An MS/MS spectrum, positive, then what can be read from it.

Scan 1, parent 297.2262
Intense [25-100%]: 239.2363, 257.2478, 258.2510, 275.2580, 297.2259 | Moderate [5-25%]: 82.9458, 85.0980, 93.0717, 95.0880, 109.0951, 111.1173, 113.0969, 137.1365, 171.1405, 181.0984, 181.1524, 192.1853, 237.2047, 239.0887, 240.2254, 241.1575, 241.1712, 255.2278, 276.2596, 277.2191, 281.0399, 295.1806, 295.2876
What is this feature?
By mass alone: 111.1173 C8H15+, 93.0717 C7H9+. Retention time: 368 s.

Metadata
MS platform: maXis
Run type: blank
Dataset: Staphylococcus healthy skin isolates
